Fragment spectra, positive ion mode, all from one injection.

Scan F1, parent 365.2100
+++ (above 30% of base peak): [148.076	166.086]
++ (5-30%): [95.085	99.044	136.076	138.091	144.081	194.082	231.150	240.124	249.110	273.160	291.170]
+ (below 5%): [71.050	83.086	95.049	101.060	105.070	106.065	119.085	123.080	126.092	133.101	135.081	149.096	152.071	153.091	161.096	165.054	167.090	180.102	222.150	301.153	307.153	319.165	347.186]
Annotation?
Fragments with one fitting formula: 144.081 C10H10N+, 138.091 C8H12NO+, 136.076 C8H10NO+, 99.044 C5H7O2+, 95.085 C7H11+. No formula scored well. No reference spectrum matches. RT 3.8 min.

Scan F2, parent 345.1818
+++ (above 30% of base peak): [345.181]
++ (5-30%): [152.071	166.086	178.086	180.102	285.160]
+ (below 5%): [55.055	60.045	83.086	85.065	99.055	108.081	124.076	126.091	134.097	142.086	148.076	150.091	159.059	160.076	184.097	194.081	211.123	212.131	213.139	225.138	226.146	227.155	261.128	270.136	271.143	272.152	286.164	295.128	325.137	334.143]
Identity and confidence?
Tentative composition C19H25N2O4+. RT 3.8 min.
Fragment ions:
- 55.055: C4H7+
- 60.045: C2H6NO+
- 83.086: C6H11+
- 85.065: C5H9O+
- 99.055: C4H7N2O+
- 108.081: C7H10N+
- 124.076: C7H10NO+
- 126.091: C7H12NO+
- 134.097: C9H12N+
- 142.086: C7H12NO2+
- 148.076: C9H10NO+ (C10H15NO3 lost)
- 150.091: C9H12NO+ (C10H13NO3 lost)
- 152.071: C8H10NO2+ (C11H15NO2 lost)
- 160.076: C10H10NO+ (C9H15NO3 lost)
- 166.086: C9H12NO2+ (C10H13NO2 lost)
- 178.086: C10H12NO2+ (C9H13NO2 lost)
- 180.102: C10H14NO2+ (C9H11NO2 lost)
- 184.097: C9H14NO3+ (C10H11NO lost)
- 194.081: C10H12NO3+ (C9H13NO lost)
- 211.123: C14H15N2+ (C5H10O4 lost)
- 212.131: C14H16N2+•
- 213.139: C14H17N2+ (C5H8O4 lost)
- 225.138: C15H17N2+ (C4H8O4 lost)
- 226.146: C15H18N2+•
- 227.155: C15H19N2+ (C4H6O4 lost)
- 271.143: C16H19N2O2+ (C3H6O2 lost)
- 272.152: C16H20N2O2+•
- 285.160: C17H21N2O2+ (C2H4O2 lost)
- 345.181: C19H25N2O4+ precursor
Candidates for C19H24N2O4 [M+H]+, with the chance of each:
- 0.26 CC1=NC(=Cc2[nH]c(C)c(CCC(=O)O)c2C)C(C)=C1CCC(=O)O
- 0.74 something else

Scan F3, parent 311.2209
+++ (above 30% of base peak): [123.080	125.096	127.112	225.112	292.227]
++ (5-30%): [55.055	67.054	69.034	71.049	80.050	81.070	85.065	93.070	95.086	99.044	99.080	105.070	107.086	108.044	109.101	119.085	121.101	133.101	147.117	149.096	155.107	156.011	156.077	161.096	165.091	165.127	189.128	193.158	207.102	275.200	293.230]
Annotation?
The ion is C18H31O4+. A better scan would help confirm this. RT 3.9 min.
Fragment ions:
- 55.055: C4H7+
- 67.054: C5H7+
- 69.034: C4H5O+
- 71.049: C4H7O+
- 81.070: C6H9+
- 85.065: C5H9O+
- 93.070: C7H9+
- 95.086: C7H11+
- 99.044: C5H7O2+
- 99.080: C6H11O+
- 105.070: C8H9+
- 107.086: C8H11+
- 109.101: C8H13+
- 119.085: C9H11+ (C9H20O4 lost)
- 121.101: C9H13+ (C9H18O4 lost)
- 123.080: C8H11O+ (C10H20O3 lost)
- 125.096: C8H13O+ (C10H18O3 lost)
- 127.112: C8H15O+ (C10H16O3 lost)
- 133.101: C10H13+ (C8H18O4 lost)
- 147.117: C11H15+ (C7H16O4 lost)
- 149.096: C10H13O+ (C8H18O3 lost)
- 155.107: C9H15O2+ (C9H16O2 lost)
- 161.096: C11H13O+ (C7H18O3 lost)
- 165.091: C10H13O2+ (C8H18O2 lost)
- 165.127: C11H17O+ (C7H14O3 lost)
- 193.158: C13H21O+ (C5H10O3 lost)
- 225.112: C12H17O4+ (C6H14 lost)
- 275.200: C18H27O2+ (2 H2O lost)

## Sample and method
Source: Homo sapiens
Instrument: Q Exactive
Preparation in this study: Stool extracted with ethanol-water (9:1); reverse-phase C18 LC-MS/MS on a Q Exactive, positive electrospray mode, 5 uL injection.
Sample metadata: treatment: sleep restriction/sleep loss; method: C18 reverse phase, positive mode, Q Exactive; material: stool; time: visit 1; extract: ethanol-water (9:1)
Dataset: ONR Primary - Stool
